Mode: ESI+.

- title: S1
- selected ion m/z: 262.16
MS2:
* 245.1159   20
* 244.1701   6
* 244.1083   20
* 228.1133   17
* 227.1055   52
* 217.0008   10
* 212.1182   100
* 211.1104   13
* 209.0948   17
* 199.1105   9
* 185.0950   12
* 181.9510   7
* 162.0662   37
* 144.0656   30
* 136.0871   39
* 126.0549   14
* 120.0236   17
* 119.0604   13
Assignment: No confident formula. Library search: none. Elutes at 31.2 min.

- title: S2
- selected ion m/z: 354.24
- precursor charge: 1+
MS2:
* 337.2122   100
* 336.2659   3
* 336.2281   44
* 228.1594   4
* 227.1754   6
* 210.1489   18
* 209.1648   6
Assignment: No confident formula. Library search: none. Elutes at 31.7 min.

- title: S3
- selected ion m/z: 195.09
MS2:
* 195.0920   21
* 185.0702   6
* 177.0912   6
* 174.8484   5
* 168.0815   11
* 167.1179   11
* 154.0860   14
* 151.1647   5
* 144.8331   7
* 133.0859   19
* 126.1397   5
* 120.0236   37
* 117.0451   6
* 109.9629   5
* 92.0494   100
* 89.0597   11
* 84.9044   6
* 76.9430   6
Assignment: Fragments with one fitting formula: 92.0494 C6H6N+, 89.0597 C4H9O2+. No confident formula. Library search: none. Elutes at 32.2 min.

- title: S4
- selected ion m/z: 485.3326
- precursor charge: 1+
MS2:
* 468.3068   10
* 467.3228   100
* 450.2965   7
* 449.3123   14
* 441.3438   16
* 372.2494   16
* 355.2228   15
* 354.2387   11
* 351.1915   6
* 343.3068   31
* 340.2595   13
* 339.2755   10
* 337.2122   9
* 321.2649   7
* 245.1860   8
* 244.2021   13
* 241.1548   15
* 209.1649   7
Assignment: No confident formula. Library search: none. Elutes at 32.4 min.

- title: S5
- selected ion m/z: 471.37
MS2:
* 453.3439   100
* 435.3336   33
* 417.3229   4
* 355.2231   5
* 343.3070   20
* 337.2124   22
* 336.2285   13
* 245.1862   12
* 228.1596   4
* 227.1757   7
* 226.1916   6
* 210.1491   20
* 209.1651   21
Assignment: Ion formula probably C24H48N5O4+. What was isolated is the M+1 isotope of that ion. Elutes at 32.5 min.

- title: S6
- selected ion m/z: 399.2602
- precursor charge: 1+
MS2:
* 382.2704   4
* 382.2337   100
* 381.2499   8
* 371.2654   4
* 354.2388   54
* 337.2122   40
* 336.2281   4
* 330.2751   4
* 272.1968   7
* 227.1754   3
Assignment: No confident formula. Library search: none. Elutes at 32.6 min.

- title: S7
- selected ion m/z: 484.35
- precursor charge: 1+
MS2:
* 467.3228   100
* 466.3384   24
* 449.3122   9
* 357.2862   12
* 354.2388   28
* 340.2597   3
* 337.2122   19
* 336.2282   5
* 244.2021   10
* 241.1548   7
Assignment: No confident formula. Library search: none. Elutes at 32.7 min.

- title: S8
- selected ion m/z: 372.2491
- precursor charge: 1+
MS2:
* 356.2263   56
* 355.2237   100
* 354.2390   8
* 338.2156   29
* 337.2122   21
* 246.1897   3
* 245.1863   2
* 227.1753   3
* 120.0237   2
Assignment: No confident formula. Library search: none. Elutes at 32.7 min.

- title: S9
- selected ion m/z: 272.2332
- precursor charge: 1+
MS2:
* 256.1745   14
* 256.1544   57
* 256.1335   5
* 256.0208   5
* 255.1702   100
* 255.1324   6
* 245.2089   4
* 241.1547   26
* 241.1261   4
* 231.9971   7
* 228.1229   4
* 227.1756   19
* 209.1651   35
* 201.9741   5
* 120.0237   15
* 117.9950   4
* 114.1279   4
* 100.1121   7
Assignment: Fragments with one fitting formula: 100.1121 C6H14N+. No confident formula. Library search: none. Elutes at 32.8 min.

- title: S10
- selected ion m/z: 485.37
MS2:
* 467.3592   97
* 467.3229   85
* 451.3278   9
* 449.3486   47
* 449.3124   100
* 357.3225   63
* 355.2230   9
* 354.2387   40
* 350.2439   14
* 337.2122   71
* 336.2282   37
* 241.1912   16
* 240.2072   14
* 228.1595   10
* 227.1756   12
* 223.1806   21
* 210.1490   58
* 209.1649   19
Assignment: No confident formula. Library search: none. Elutes at 33.3 min.

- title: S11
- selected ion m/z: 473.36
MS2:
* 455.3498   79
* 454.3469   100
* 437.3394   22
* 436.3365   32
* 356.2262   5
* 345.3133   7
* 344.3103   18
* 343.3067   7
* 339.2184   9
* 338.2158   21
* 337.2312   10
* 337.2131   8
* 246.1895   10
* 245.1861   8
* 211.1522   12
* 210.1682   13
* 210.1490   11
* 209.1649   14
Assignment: No confident formula. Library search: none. Elutes at 33.4 min.

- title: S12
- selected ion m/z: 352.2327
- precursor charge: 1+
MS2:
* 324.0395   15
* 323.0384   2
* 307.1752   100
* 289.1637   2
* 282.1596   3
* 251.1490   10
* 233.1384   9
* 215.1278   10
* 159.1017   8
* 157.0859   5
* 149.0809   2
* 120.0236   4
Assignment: No confident formula. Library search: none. Elutes at 33.6 min.

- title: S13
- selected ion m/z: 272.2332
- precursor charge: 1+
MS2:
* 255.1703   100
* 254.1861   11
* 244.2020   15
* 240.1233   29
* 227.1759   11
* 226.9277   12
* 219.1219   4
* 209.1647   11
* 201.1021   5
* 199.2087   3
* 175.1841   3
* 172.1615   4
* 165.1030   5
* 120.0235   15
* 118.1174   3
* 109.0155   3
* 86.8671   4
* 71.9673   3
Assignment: No confident formula. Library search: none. Elutes at 33.6 min.

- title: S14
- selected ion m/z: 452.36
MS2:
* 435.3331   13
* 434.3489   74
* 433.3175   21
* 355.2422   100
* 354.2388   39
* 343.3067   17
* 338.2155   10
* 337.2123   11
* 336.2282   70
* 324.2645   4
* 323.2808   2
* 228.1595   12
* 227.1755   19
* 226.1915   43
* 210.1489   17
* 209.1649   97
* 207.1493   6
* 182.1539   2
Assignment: No confident formula. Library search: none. Elutes at 34.0 min.

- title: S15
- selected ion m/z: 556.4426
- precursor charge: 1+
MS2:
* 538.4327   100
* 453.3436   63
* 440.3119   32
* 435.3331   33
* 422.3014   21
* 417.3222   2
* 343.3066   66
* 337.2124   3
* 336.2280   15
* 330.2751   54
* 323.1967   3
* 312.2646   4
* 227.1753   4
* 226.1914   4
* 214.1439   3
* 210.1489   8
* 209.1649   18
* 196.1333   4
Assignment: No confident formula. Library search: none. Elutes at 34.0 min.

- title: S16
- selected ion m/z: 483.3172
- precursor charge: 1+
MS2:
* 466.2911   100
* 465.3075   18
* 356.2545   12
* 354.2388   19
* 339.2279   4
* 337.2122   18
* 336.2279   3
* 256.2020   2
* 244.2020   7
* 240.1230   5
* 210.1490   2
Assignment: No confident formula. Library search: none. Elutes at 34.4 min.

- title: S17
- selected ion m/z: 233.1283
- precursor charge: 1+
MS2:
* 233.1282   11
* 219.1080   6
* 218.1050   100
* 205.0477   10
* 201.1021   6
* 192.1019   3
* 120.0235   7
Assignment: No confident formula. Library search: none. Elutes at 34.5 min.

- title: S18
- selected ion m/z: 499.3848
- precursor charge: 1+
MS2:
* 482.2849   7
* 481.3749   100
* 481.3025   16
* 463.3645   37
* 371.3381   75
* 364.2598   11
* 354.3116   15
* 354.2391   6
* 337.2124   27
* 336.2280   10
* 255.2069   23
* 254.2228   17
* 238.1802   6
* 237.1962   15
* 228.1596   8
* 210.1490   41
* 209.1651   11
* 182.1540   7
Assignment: No confident formula. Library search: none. Elutes at 34.7 min.

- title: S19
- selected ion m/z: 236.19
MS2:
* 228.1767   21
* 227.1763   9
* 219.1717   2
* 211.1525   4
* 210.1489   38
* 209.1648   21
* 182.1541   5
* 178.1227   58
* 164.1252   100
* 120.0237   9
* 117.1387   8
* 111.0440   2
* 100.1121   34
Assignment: Fragments with one fitting formula: 117.1387 C6H17N2+, 100.1121 C6H14N+. No confident formula. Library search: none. Elutes at 34.8 min.

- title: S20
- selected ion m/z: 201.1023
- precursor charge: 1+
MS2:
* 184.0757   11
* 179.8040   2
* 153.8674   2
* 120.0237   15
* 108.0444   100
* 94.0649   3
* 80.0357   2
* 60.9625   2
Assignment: No confident formula. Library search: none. Elutes at 34.9 min.

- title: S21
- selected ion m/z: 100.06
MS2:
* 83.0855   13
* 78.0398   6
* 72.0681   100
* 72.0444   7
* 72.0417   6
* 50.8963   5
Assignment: No confident formula. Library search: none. Elutes at 36.1 min.

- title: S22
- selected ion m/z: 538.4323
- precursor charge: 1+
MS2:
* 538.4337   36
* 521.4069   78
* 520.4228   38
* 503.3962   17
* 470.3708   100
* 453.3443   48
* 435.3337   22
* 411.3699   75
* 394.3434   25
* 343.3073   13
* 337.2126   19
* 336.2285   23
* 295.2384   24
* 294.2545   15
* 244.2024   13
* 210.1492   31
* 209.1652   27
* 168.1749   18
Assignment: Fragments with one fitting formula: 168.1749 C11H22N+. No confident formula. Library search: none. Elutes at 36.6 min.

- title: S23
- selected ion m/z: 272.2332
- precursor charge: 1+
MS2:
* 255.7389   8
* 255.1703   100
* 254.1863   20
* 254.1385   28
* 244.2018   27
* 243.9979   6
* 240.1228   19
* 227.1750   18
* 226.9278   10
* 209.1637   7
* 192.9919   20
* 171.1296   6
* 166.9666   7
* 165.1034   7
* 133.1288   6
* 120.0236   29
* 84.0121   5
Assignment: No confident formula. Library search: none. Elutes at 36.7 min.

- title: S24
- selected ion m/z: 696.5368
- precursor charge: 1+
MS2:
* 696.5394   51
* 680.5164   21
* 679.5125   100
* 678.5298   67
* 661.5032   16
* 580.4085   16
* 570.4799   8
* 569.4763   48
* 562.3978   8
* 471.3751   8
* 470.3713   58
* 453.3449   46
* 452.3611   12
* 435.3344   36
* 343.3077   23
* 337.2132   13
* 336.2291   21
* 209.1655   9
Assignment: No confident formula. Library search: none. Elutes at 36.8 min.

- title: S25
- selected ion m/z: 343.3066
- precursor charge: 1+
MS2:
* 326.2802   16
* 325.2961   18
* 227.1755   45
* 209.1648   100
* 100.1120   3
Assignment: No confident formula. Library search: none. Elutes at 36.8 min.

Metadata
Source given for the study: environmental samples
MS platform: LTQ Orbitrap Velos Pro
Treatment: DBNPA biocide
Health: hydraulic fracturing impacted
Setting: Laurel stream
Microcosm type: biotic
Material: stream water
Time: day 0
Title: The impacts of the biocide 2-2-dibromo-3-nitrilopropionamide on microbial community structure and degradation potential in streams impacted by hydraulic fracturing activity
